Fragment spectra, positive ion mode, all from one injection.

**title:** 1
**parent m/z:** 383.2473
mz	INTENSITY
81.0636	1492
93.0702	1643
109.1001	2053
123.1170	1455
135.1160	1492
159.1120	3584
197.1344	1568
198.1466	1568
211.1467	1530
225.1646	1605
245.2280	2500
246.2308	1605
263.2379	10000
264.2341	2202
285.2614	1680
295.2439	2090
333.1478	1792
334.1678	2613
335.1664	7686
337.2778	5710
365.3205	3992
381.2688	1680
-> By mass alone: 135.1160 C10H15+, 123.1170 C9H15+, 109.1001 C8H13+, 93.0702 C7H9+. No formula scored well. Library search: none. It comes off at 555 s.

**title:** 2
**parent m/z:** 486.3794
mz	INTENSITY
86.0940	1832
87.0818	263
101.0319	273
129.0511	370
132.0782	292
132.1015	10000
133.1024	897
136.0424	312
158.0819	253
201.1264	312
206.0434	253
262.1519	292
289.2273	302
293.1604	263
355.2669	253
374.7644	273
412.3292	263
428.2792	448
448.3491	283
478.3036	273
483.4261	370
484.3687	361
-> Ion formula probably C27H52NO6+. Likely class: Fatty Acyls. It comes off at 552 s.
Peak assignments: 132.1015 C6H14NO2+

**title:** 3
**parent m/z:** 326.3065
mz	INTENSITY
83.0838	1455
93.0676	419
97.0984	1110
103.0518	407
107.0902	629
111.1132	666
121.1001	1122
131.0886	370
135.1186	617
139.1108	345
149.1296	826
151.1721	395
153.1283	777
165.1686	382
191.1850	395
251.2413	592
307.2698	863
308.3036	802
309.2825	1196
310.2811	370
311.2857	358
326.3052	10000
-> The ion is C20H40NO2+. It comes off at 551 s.

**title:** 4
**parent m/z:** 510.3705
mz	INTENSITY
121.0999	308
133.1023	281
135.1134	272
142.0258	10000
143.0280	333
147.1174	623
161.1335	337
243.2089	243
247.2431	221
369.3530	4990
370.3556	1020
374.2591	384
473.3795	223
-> Tentatively CC(C)CCCC(C)C1CCC2C3CC=C4CC(OP(=O)(O)OCCN)CCC4(C)C3CCC12C or a related isomer (C29H52NO4P, [M+H]+). This scan alone may not settle the call. It comes off at 557 s.
Peak assignments: 142.0258 C2H9NO4P+
Structure candidates, most likely first: CC(C)CCCC(C)C1CCC2C3CC=C4CC(OP(=O)(O)OCCN)CCC4(C)C3CCC12C as [M+H]+: 0.11 | CC(C)CCCC(C)C1CCC2C3CC=C4CC(OP5(=O)OCCO5)CCC4(C)C3CCC12C as [M+NH4]+: 0.05 | none of these: 0.84

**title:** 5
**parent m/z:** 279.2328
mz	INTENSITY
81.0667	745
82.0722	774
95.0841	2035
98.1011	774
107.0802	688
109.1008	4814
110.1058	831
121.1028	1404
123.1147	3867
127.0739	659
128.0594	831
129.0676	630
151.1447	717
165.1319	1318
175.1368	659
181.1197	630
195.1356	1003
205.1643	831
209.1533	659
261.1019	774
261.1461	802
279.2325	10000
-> The ion is C18H31O2+. It comes off at 558 s.

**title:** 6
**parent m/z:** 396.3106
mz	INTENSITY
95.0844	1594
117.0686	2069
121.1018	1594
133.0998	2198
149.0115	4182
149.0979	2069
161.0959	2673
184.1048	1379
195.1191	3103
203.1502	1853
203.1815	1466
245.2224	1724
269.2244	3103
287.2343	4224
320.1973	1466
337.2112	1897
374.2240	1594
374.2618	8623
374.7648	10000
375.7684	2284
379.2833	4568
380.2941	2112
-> Ion formula probably C23H42NO4+. Some main peaks are unassigned, so the spectrum may be mixed. It comes off at 547 s.

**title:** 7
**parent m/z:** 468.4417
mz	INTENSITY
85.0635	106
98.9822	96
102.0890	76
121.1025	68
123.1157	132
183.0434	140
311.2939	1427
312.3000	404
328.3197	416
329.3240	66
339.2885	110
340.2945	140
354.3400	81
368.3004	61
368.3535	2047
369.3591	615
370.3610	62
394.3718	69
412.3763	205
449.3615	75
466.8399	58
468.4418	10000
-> Likely formula C29H57NO3 ([M+H]+, ion C29H58NO3+). It comes off at 558 s.

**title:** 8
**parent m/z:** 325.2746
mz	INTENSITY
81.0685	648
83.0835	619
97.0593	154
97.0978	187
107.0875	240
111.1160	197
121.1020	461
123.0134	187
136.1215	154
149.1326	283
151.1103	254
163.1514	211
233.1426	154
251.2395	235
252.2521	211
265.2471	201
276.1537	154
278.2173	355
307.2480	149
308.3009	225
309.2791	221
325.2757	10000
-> By mass alone: 149.1326 C11H17+, 111.1160 C8H15+. No formula scored well. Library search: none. It comes off at 553 s.

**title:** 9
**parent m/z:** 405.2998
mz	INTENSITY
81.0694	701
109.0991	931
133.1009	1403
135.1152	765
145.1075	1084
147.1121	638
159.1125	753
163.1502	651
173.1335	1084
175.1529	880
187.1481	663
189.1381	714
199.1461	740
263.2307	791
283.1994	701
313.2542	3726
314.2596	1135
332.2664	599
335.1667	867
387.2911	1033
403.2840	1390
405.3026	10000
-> By mass alone: 147.1121 C6H15N2O2+, 145.1075 C5H13N4O+, 133.1009 C10H13+, 81.0694 C6H9+. No formula scored well. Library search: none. It comes off at 552 s.

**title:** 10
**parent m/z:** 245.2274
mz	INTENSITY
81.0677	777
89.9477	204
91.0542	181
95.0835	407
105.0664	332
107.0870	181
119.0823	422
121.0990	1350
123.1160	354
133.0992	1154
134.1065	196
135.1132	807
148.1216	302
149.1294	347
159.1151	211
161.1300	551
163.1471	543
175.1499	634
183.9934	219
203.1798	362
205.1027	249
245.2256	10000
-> Ion formula probably C18H29+. This scan alone may not settle the call. It comes off at 547 s.

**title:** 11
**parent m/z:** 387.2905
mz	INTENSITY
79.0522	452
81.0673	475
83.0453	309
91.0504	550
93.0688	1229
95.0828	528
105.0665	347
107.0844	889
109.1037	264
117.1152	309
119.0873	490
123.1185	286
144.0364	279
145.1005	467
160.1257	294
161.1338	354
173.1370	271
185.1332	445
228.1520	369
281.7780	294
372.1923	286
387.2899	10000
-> Ion formula probably C25H39O3+. It comes off at 552 s.

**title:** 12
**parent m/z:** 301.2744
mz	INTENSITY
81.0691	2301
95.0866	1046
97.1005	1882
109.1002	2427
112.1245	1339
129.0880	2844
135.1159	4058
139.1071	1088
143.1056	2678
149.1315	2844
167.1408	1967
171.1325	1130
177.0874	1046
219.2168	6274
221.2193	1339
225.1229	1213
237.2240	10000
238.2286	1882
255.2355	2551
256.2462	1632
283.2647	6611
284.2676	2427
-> Likely formula C18H36O3 ([M+H]+, ion C18H37O3+). Some main peaks are unassigned, so the spectrum may be mixed. It comes off at 557 s.

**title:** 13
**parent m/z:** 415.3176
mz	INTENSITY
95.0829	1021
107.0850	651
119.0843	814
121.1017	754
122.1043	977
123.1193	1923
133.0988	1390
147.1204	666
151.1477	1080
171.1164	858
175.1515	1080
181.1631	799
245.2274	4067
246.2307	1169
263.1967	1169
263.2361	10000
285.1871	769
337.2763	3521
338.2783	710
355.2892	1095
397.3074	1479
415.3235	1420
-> By mass alone: 171.1164 C13H15+, 151.1477 C11H19+, 119.0843 C9H11+, 107.0850 C8H11+. No formula scored well. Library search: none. It comes off at 551 s.

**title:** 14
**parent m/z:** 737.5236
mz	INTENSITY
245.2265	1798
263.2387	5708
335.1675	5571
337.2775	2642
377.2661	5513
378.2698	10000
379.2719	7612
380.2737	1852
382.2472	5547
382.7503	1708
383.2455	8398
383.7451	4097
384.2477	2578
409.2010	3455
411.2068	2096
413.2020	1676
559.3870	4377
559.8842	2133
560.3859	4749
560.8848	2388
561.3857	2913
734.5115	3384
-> No formula scored well. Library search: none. It comes off at 553 s.

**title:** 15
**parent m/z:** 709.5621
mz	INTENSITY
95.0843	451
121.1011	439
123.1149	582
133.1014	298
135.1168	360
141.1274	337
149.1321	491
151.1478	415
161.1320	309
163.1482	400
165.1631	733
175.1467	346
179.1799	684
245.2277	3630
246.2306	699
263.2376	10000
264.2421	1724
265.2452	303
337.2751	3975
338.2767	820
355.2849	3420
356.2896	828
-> The ion is C42H77O8+. It comes off at 550 s.

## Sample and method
Species: Mus musculus
Acquired on: maXis
Preparation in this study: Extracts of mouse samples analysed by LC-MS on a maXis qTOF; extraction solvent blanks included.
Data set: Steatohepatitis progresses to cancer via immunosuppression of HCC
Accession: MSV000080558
